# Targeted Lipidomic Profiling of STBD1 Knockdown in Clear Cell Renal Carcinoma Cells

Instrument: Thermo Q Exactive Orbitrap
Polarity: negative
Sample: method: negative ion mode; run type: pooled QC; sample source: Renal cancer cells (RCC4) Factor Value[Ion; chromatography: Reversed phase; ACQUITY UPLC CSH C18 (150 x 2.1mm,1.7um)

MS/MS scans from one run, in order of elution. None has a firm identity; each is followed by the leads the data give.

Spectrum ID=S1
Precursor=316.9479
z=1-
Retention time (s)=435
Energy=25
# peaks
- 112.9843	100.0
Likely inorganic or metal-containing ion. A better scan would help confirm this.

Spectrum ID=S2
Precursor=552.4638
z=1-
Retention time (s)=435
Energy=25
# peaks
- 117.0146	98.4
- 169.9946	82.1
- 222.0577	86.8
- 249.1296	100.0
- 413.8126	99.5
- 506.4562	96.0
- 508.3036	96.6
Ion formula probably C33H62NO5-. Some main peaks are unassigned, so the spectrum may be mixed.

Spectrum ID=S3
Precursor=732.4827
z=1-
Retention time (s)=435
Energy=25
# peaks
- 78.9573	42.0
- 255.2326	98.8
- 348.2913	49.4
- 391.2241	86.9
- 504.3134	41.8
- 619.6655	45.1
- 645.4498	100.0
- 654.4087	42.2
Likely formula C38H72NO10P ([M-H]-, ion C38H71NO10P-).

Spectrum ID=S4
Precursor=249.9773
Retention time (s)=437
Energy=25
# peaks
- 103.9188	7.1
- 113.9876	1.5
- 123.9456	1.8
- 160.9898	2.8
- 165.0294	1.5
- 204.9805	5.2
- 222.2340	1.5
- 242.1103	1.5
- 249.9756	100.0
Likely inorganic or metal-containing ion.

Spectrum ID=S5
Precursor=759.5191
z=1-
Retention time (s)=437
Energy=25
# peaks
- 110.9742	7.6
- 267.2328	83.3 C17H31O2-
- 272.7355	7.7
- 281.2483	100.0 C18H33O2-
- 759.5160	29.8 C41H76O10P- (precursor)
Likely formula C41H77O10P ([M-H]-, ion C41H76O10P-). Class: Glycerophospholipids.

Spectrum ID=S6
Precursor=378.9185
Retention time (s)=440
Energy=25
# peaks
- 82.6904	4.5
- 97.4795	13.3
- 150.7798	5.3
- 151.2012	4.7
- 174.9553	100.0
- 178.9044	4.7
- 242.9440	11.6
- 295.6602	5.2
Likely inorganic or metal-containing ion. A better scan would help confirm this.

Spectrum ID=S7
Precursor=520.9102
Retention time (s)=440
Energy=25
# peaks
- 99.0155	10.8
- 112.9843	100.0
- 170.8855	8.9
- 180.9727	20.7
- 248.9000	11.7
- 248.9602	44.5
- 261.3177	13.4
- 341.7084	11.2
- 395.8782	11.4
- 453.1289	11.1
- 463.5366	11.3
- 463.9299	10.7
Likely inorganic or metal-containing ion.

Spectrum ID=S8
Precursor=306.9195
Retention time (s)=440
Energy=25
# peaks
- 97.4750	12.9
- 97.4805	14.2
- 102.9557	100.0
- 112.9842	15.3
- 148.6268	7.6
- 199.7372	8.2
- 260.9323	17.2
Likely inorganic or metal-containing ion.

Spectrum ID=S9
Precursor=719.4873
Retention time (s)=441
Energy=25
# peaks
- 123.0651	17.2
- 140.8241	14.4
- 156.0902	13.2
- 227.2017	79.7 C14H27O2-
- 253.2145	19.3
- 255.2332	34.2 C16H31O2-
- 276.9373	23.9
- 281.2479	89.3 C18H33O2-
- 538.3418	15.8
- 659.5152	40.1
- 719.4864	100.0 C38H72O10P- (precursor)
Likely formula C38H73O10P ([M-H]-, ion C38H72O10P-). Class: Glycerophospholipids. A better scan would help confirm this.

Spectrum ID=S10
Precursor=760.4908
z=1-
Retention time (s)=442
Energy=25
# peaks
- 90.8938	28.0
- 91.9040	25.5
- 115.0432	25.7 C8H5N-•
- 237.0423	29.6
- 253.2170	100.0 C16H29O2-
- 267.2343	42.9
- 268.2380	31.1
- 281.2490	52.6 C18H33O2-
- 327.2324	60.9 C22H31O2-
- 347.6690	24.5
- 408.4395	27.6
- 550.6111	37.4
Likely formula C43H72NO8P ([M-H]-, ion C43H71NO8P-). Class: Glycerophospholipids. A better scan would help confirm this.

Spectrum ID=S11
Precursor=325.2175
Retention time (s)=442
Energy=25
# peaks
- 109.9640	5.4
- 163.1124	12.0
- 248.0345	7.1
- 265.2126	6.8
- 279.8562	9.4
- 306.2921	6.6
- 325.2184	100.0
Ion formula probably C22H29O2-. A better scan would help confirm this.

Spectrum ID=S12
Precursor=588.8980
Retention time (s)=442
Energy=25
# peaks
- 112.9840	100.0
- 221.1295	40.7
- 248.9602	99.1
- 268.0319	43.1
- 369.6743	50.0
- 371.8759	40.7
Likely inorganic or metal-containing ion.

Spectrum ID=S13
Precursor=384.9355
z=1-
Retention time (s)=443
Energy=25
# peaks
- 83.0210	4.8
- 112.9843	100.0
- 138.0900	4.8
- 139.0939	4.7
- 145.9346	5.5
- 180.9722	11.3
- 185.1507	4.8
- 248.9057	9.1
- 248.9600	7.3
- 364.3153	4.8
Probably not a sample metabolite as such: salt cluster ion, C6O6F9Na2-.

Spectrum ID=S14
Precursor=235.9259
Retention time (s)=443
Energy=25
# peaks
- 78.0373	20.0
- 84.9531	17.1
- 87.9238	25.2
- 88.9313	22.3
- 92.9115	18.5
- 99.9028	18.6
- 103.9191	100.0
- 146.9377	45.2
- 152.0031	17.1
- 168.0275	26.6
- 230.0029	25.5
Likely inorganic or metal-containing ion.

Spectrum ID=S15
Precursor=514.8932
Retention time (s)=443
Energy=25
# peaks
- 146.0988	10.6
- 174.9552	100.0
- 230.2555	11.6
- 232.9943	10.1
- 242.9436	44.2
Likely inorganic or metal-containing ion.

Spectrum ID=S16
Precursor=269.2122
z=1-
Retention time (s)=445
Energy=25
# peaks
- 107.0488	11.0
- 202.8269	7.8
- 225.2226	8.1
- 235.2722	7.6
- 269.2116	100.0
Ion formula probably C16H29O3-.

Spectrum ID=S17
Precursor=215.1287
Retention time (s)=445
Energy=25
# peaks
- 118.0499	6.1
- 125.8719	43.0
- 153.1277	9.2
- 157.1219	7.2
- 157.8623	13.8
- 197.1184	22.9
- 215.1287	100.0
Likely formula C11H20O4 ([M-H]-, ion C11H19O4-).

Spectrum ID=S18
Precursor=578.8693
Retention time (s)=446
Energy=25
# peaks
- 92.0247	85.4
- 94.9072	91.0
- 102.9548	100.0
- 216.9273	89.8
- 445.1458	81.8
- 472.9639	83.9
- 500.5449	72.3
Likely inorganic or metal-containing ion.

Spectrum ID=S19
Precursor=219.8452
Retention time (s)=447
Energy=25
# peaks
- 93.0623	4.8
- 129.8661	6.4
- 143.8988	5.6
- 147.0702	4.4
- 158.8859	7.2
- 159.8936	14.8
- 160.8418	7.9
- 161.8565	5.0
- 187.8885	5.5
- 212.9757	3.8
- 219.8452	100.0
Likely inorganic or metal-containing ion.

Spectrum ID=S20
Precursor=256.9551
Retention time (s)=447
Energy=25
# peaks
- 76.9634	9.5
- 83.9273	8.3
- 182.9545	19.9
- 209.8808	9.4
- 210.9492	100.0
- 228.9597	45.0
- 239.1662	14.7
Likely inorganic or metal-containing ion.

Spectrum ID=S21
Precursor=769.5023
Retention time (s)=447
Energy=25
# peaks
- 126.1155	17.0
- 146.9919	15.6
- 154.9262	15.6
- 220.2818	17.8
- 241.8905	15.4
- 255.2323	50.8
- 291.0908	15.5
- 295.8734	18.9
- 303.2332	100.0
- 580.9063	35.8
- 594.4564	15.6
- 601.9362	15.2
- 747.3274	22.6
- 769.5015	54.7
Ion formula probably C42H74O10P-.

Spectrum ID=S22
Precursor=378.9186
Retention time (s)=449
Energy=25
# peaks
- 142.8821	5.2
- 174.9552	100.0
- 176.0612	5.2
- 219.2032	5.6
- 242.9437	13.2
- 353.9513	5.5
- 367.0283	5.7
Likely inorganic or metal-containing ion.

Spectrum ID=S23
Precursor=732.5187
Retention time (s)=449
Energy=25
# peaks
- 143.9933	37.4 C4H2NO5-
- 146.1190	36.3 C7H16NO2-
- 255.2331	64.0 C16H31O2-
- 645.4484	66.9 C35H66O8P-
- 696.5474	64.4
- 732.5179	100.0 C39H75NO9P- (precursor)
Ion formula probably C39H75NO9P-. Class: Glycerophospholipids.
Chance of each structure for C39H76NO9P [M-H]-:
- 0.12 CCCCCCCCCCCCCCCC(=O)OCC(COP(=O)(O)OCCNC(C)=O)OC(=O)CCCCCCCCCCCCCCC
- 0.88 something else

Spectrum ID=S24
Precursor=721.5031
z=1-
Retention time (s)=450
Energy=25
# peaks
- 227.2022	4.6 C14H27O2-
- 255.2327	100.0 C16H31O2-
- 283.2642	4.3 C18H35O2-
- 661.5284	15.8
- 721.4982	20.4 C38H74O10P- (precursor)
Ion formula probably C38H74O10P-.

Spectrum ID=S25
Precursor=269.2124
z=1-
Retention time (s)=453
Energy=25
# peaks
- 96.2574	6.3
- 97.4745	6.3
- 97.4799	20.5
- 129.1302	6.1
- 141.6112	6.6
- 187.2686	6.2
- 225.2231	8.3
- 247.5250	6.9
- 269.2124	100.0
Ion formula C16H29O3-; adduct and structure open. A better scan would help confirm this.

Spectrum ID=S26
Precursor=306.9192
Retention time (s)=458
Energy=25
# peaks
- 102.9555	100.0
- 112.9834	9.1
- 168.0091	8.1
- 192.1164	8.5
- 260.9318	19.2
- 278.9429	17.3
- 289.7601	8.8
Likely inorganic or metal-containing ion.

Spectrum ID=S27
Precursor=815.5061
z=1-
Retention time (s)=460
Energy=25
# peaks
- 83.0590	7.0
- 85.1085	6.1
- 112.9839	8.5
- 148.1245	5.7
- 186.1263	5.6
- 255.2327	100.0 C16H31O2-
- 281.2486	88.3 C18H33O2-
- 508.1707	6.0
- 545.0505	7.4
- 545.1369	6.6
- 629.5862	6.6
- 747.5169	76.2
- 765.5248	6.8
- 806.5130	6.6
Ion formula probably C41H77NaO12P-.

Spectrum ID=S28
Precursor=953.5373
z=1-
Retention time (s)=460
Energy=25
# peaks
- 134.0949	8.0
- 152.9954	8.3
- 224.8177	6.3
- 241.0114	19.0
- 258.8153	6.7
- 281.2488	26.2 C18H33O2-
- 305.2491	24.7 C20H33O2-
- 326.3509	7.6
- 417.2403	14.3
- 462.5524	7.9
- 559.7455	6.9
- 579.2921	13.6 C25H49NaO11P-
- 700.8522	8.2
- 885.5507	100.0 C47H82O13P-
A weak lead: PI 38:4, C47H83O13P, [M-H+HCOONa]-. This ion alone may not settle the call.

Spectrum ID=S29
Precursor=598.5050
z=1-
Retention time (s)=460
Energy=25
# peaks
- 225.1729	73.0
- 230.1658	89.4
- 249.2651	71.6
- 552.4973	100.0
Ion formula probably C35H68NO6-.
